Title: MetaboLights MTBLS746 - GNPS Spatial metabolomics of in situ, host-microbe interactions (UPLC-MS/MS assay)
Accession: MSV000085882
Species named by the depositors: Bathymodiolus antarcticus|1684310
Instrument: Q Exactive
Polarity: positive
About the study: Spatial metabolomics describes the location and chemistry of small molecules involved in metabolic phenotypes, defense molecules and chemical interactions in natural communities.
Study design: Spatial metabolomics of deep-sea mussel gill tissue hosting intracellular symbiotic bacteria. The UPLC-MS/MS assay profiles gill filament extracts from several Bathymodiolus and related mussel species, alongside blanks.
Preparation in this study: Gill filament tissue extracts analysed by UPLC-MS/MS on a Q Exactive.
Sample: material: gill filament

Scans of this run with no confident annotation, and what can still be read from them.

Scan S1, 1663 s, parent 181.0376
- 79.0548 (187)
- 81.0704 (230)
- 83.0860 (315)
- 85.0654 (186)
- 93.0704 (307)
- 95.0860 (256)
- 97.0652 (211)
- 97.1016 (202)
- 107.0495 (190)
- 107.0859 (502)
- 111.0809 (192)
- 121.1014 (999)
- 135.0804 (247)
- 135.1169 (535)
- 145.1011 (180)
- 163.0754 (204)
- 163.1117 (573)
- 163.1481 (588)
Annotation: Low-mass fragments fit 107.0495 C7H7O+.

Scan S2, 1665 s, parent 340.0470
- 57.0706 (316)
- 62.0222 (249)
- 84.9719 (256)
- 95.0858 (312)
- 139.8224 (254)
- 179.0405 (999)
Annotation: Low-mass fragments fit 95.0858 C7H11+, 57.0706 C4H9+. Tentative formulas, best first: C12H15NNaO7S+ (72% of fragment height).

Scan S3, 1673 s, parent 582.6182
- 57.0707 (619) [C4H9+]
- 71.0862 (621) [C5H11+]
- 75.0268 (136)
- 83.0861 (298) [C6H11+]
- 85.1017 (520) [C6H13+]
- 89.0602 (126)
- 91.9428 (73)
- 93.0371 (324)
- 95.0860 (87) [C7H11+]
- 97.1016 (160) [C7H13+]
- 103.0758 (298) [C5H11O2+]
- 109.1015 (102) [C8H13+]
- 229.2158 (91)
- 257.2470 (999)
- 279.3032 (67)
- 285.2786 (327) [C18H37O2+]
- 313.3091 (126)
- 359.3716 (80)
Annotation: C38H80NO2+; most likely C38H76O2 as [M+NH4]+. No structure assigned. Confidence 0.94.

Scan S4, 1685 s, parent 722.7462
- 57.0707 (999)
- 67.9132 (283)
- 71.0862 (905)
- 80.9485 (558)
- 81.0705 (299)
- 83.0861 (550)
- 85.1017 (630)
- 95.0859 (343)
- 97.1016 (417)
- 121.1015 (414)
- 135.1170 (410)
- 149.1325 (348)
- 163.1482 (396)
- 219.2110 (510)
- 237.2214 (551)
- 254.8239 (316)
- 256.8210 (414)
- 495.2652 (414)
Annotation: Low-mass fragments fit 163.1482 C12H19+, 149.1325 C11H17+, 135.1170 C10H15+, 121.1015 C9H13+, 97.1016 C7H13+, 95.0859 C7H11+, 85.1017 C6H13+, 83.0861 C6H11+, 81.0705 C6H9+, 71.0862 C5H11+, 57.0707 C4H9+.

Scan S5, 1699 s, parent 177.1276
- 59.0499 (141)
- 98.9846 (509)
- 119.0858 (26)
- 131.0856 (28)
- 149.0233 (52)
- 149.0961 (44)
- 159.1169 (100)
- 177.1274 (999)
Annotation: The ion is C12H17O+.

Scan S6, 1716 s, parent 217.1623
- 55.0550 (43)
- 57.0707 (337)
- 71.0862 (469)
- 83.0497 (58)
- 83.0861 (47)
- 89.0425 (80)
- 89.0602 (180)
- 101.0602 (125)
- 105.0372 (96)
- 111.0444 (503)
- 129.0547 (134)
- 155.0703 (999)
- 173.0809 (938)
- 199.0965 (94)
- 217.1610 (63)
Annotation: Low-mass fragments fit 71.0862 C5H11+.

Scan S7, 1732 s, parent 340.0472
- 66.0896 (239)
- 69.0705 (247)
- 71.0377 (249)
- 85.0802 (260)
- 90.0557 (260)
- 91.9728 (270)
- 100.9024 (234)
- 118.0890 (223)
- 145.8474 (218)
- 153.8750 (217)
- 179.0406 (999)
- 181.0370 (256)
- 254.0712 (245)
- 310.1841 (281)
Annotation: Low-mass fragments fit 90.0557 C3H8NO2+, 69.0705 C5H9+.

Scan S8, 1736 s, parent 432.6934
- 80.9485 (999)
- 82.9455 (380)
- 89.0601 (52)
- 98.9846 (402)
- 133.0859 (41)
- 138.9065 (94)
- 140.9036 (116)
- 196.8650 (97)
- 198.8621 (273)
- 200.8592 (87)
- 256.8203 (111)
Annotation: Likely inorganic or metal-containing ion. Confidence 0.80.

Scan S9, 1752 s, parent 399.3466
- 57.0707 (362) [C4H9+]
- 66.9900 (338)
- 71.0862 (784) [C5H11+]
- 81.0706 (211) [C6H9+]
- 83.0861 (151) [C6H11+]
- 85.1018 (440) [C6H13+]
- 95.0860 (269) [C7H11+]
- 97.1016 (168) [C7H13+]
- 101.0601 (683) [C5H9O2+]
- 109.1017 (251) [C8H13+]
- 111.0444 (813) [C6H7O2+]
- 111.1171 (118) [C8H15+]
- 125.0963 (119) [C8H13O+]
- 129.0548 (999) [C6H9O3+]
- 147.0650 (297) [C6H11O4+]
- 296.2946 (615)
- 353.3199 (288)
- 381.3152 (130)
Annotation: C24H47O4+; most likely C24H46O4 as [M+H]+. No structure assigned. Confidence 0.94.
Ranked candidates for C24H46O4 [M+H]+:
- bis(7-methyloctyl) hexanedioate, CC(C)CCCCCCOC(=O)CCCCC(=O)OCCCCCCC(C)C, p=0.16
- dinonyl hexanedioate, CCCCCCCCCOC(=O)CCCCC(=O)OCCCCCCCCC, p=0.03
- not listed, p=0.81

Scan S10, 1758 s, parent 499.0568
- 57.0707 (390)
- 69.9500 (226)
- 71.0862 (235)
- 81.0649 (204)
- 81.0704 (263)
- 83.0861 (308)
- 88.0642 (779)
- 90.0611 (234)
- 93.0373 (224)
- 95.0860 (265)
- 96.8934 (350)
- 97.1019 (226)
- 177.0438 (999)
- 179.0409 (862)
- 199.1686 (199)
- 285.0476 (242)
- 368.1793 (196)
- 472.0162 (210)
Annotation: Low-mass fragments fit 97.1019 C7H13+, 95.0860 C7H11+, 83.0861 C6H11+, 81.0704 C6H9+, 71.0862 C5H11+.

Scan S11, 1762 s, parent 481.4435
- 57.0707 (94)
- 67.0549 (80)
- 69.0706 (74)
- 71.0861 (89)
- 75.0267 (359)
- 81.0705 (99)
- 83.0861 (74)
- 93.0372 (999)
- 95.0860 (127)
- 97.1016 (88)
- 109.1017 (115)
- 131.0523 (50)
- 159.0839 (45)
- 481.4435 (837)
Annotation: Tentative formulas, best first: C31H61OS+ (85% of fragment height). The first would be C31H60OS as [M+H]+. Assuming C31H61OS+: assigned ions: 159.0839 C8H15OS+, 131.0523 C6H11OS+, 109.1017 C8H13+, 97.1016 C7H13+, 95.0860 C7H11+, 93.0372 C3H9OS+, 83.0861 C6H11+, 81.0705 C6H9+, 75.0267 C3H7S+, 71.0861 C5H11+, 69.0706 C5H9+, 67.0549 C5H7+, 57.0707 C4H9+.

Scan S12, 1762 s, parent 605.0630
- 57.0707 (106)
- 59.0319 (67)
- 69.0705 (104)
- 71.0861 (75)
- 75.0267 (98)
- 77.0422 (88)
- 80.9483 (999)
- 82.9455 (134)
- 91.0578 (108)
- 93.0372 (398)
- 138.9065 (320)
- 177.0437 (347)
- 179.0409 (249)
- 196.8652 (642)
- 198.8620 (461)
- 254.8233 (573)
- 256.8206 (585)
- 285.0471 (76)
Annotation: Low-mass fragments fit 71.0861 C5H11+, 69.0705 C5H9+.

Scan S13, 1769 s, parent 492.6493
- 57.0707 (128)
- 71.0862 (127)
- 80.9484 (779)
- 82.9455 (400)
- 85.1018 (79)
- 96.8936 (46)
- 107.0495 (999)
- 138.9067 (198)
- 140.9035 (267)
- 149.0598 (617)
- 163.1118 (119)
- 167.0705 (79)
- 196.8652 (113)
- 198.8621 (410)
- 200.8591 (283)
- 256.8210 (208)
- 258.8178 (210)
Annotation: Low-mass fragments fit 107.0495 C7H7O+, 85.1018 C6H13+, 71.0862 C5H11+.

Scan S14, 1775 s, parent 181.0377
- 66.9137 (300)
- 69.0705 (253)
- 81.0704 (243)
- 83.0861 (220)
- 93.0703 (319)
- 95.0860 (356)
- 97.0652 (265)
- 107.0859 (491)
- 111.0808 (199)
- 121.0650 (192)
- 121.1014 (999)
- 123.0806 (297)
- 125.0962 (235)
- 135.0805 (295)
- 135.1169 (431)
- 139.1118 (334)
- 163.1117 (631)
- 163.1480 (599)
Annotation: Unknown.

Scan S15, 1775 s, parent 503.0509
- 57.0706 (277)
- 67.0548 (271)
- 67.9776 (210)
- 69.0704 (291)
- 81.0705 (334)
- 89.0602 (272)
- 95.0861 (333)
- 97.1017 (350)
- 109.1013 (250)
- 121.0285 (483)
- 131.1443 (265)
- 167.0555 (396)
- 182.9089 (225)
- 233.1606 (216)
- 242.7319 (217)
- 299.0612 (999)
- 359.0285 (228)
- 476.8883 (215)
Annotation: Low-mass fragments fit 109.1013 C8H13+, 97.1017 C7H13+, 95.0861 C7H11+, 89.0602 C4H9O2+, 81.0705 C6H9+, 69.0704 C5H9+, 67.0548 C5H7+, 57.0706 C4H9+. Often a marker: 89.0602 (polyethylene glycol unit); isomers are possible.
